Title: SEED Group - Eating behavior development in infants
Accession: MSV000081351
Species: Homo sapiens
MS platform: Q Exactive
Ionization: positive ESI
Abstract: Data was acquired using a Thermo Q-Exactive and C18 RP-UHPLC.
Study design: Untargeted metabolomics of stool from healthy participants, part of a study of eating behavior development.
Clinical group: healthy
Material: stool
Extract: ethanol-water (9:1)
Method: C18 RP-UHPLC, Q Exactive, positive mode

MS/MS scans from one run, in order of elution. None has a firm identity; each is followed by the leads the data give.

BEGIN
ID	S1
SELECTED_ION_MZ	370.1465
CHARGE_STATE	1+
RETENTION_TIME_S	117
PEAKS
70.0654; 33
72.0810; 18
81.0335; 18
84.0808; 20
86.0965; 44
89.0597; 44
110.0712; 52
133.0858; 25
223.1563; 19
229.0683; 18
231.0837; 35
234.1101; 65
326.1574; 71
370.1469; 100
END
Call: Neutral losses: CO2 to 326.1574. Fragments with one fitting formula: 110.0712 C5H8N3+, 89.0597 C4H9O2+, 86.0965 C5H12N+, 84.0808 C5H10N+, 81.0335 C5H5O+, 72.0810 C4H10N+, 70.0654 C4H8N+. Possible markers: 110.0712 (histidine immonium), 89.0597 (polyethylene glycol unit), 86.0965 (leucine or isoleucine immonium).

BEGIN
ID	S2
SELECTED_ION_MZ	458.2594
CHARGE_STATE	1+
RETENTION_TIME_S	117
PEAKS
68.0498; 42 = C4H6N+
70.0654; 100 = C4H8N+
72.0811; 34 = C4H10N+
84.0808; 22 = C5H10N+
86.0602; 23 = C4H8NO+
86.0965; 65 = C5H12N+
87.0441; 31 = C4H7O2+
89.0597; 49 = C4H9O2+
114.0548; 32 = C5H8NO2+
132.0657; 35 = C5H10NO3+
187.1076; 29
229.1547; 51
245.1144; 22
458.2625; 75 = C19H40NO11+ precursor
END
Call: Likely formula C19H39NO11 ([M+H]+, ion C19H40NO11+). Class: Carboxylic acids and derivatives. This scan alone may not settle the call. (p = 0.73)

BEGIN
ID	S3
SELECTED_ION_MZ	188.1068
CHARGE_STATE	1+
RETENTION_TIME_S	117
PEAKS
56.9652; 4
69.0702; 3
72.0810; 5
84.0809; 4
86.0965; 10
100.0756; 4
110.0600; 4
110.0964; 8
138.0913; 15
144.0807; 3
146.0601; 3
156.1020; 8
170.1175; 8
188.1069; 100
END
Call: Likely formula C12H13NO ([M+H]+, ion C12H14NO+).

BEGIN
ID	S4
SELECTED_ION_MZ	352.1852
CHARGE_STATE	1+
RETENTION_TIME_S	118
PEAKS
70.0654; 25 = C4H8N+
72.0810; 28 = C4H10N+
81.0336; 22 = C5H5O+
84.0808; 26 = C5H10N+
86.0965; 100 = C5H12N+
120.0808; 18 = C8H10N+
136.0758; 47 = C8H10NO+
143.1180; 100 = C7H15N2O+
165.0547; 24 = C9H9O3+
171.1123; 21 = C8H15N2O2+
173.1281; 15 = C8H17N2O2+
182.0809; 41 = C9H12NO3+
209.1405; 15 = C12H19NO2+•
352.1867; 53 = C17H26N3O5+ precursor
END
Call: [M+H]+ of C17H25N3O5; a weak lead is Gly-Ile-Tyr, CCC(C)C(NC(=O)CN)C(=O)NC(Cc1ccc(O)cc1)C(=O)O or something close to it. (p = 0.51).
Ranked candidates for C17H25N3O5 [M+H]+: Gly-Leu-Tyr, CC(C)CC(NC(=O)CN)C(=O)NC(Cc1ccc(O)cc1)C(=O)O (0.07); Gly-Ile-Tyr, CCC(C)C(NC(=O)CN)C(=O)NC(Cc1ccc(O)cc1)C(=O)O (0.06); Ile-Gly-Tyr, CCC(C)C(N)C(=O)NCC(=O)NC(Cc1ccc(O)cc1)C(=O)O (0.06); Leu-Gly-Tyr, CC(C)CC(N)C(=O)NCC(=O)NC(Cc1ccc(O)cc1)C(=O)O (0.05); other (0.76)

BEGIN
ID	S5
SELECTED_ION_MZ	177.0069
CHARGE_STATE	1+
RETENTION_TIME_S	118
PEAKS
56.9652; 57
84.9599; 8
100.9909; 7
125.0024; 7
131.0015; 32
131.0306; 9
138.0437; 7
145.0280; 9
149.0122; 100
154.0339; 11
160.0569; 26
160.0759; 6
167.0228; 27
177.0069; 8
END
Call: Probably not a sample metabolite as such: calcium adduct ion, CaC4H9O5+. (p = 0.97)

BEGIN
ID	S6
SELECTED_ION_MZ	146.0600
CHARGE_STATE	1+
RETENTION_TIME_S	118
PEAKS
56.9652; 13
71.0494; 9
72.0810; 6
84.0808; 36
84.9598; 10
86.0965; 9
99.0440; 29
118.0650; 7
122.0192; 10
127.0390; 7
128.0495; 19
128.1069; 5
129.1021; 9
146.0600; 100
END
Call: Tentative composition C9H8NO+.

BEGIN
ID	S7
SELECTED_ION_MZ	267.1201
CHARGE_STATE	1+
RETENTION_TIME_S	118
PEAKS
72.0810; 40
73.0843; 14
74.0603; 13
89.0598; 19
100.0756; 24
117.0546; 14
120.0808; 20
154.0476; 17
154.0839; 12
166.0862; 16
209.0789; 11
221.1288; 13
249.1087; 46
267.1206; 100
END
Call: Neutral losses: H2O to 249.1087. Fragments with one fitting formula: 120.0808 C8H10N+, 117.0546 C5H9O3+, 89.0598 C4H9O2+, 74.0603 C3H8NO+, 72.0810 C4H10N+. Possible markers: 120.0808 (phenylalanine immonium), 89.0598 (polyethylene glycol unit).

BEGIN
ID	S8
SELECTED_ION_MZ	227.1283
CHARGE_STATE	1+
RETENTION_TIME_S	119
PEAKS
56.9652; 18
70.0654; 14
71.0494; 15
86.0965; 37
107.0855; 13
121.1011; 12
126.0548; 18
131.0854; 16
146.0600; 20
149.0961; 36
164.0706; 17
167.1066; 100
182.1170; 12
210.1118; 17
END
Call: Neutral losses: C2H4O2 to 167.1066. Fragments with one fitting formula: 149.0961 C10H13O+, 107.0855 C8H11+, 86.0965 C5H12N+, 71.0494 C4H7O+, 70.0654 C4H8N+. Possible markers: 86.0965 (leucine or isoleucine immonium).

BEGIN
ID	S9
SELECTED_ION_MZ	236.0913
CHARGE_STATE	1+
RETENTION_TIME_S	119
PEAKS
56.9652; 67
59.0496; 51 = C3H7O+
72.0810; 51 = C4H10N+
84.0809; 40 = C5H10N+
86.0965; 46
89.0597; 100 = C4H9O2+
101.0598; 37 = C5H9O2+
120.0808; 36 = C8H10N+
133.0859; 37
137.1071; 42
180.1020; 32 = C10H14NO2+
192.1020; 40 = C11H14NO2+
220.0965; 45
222.0766; 43 = C11H12NO4+
END
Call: Likely formula C12H13NO4 ([M+H]+, ion C12H14NO4+). (p = 0.80).
Ranked candidates: 3-ketocarbofuran, CNC(=O)Oc1cccc2c1OC(C)(C)C2=O as [M+H]+ (0.21); dmnq, COC1=C(OC)C(=O)c2ccccc2C1=O as [M+NH4]+ (0.03); other (0.76)

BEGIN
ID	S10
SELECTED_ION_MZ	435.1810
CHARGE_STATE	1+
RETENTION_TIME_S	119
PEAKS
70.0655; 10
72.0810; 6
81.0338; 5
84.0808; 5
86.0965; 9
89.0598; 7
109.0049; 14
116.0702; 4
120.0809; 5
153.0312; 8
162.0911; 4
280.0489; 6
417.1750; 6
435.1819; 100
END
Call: Fragments with one fitting formula: 120.0809 C8H10N+, 116.0702 C5H10NO2+, 89.0598 C4H9O2+, 86.0965 C5H12N+, 84.0808 C5H10N+, 81.0338 C5H5O+, 72.0810 C4H10N+, 70.0655 C4H8N+. Possible markers: 120.0809 (phenylalanine immonium), 89.0598 (polyethylene glycol unit), 86.0965 (leucine or isoleucine immonium).

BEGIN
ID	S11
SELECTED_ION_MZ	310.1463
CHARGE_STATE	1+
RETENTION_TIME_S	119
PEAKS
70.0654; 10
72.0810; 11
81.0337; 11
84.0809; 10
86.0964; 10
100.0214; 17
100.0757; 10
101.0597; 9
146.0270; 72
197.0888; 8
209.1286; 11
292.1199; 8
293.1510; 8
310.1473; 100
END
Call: Fragments with one fitting formula: 101.0597 C5H9O2+, 86.0964 C5H12N+, 84.0809 C5H10N+, 81.0337 C5H5O+, 72.0810 C4H10N+, 70.0654 C4H8N+. Ranked ion formulas (unconfirmed): C16H24NO3S+ (score 0.22, explains 74%).

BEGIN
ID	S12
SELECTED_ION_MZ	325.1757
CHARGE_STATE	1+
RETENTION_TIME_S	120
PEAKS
55.0547; 6 = C4H7+
83.0491; 3 = C5H7O+
101.0597; 9 = C5H9O2+
107.0491; 6 = C7H7O+
107.0602; 3 = C6H7N2+
148.0616; 4
189.1023; 5 = C11H13N2O+
207.1128; 55 = C11H15N2O2+
208.1159; 3
220.1195; 31 = C12H16N2O2+•
225.1234; 6 = C11H17N2O3+
325.1757; 100 = C16H25N2O5+ precursor
END
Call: Tentative composition C16H25N2O5+. This scan alone may not settle the call. (p = 0.89)

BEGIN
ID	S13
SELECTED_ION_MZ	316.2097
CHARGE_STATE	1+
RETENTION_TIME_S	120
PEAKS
72.0810; 15 = C4H10N+
81.0700; 6 = C6H9+
84.0808; 9 = C5H10N+
86.0965; 11 = C5H12N+
102.0913; 100 = C5H12NO+
107.0490; 7 = C7H7O+
116.0705; 10 = C5H10NO2+
123.1167; 21 = C9H15+
150.0774; 13
171.1491; 9
173.1284; 6
192.1242; 9
210.1349; 14
316.2115; 34 = C16H30NO5+ precursor
END
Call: Tentative composition C16H30NO5+. This scan alone may not settle the call. (p = 0.74).
Ranked candidates for C16H29NO5 [M+H]+: COC(=O)CCC(=O)OCCN1C(C)(C)CC(O)CC1(C)C (0.31); C=C(CC(=O)OC)OOCCN1C(C)(C)CC(O)CC1(C)C (0.04); other (0.65)

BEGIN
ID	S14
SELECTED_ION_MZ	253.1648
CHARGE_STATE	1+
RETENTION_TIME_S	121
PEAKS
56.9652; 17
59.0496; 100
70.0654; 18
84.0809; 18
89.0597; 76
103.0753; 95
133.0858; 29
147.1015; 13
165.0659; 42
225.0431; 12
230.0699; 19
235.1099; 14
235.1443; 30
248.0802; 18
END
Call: Fragments with one fitting formula: 89.0597 C4H9O2+, 84.0809 C5H10N+, 70.0654 C4H8N+, 59.0496 C3H7O+. Possible markers: 89.0597 (polyethylene glycol unit), 84.0809 (lysine or pipecolate immonium), 70.0654 (proline immonium).

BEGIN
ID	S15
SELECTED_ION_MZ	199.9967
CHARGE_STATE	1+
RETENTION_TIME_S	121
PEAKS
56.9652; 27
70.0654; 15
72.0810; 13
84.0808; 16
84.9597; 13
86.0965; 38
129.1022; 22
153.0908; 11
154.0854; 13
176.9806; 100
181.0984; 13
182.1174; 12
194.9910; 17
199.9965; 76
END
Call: Tentative composition C10H2NO4+. May be an in-source fragment. Much of the strong signal is not assigned to this ion.
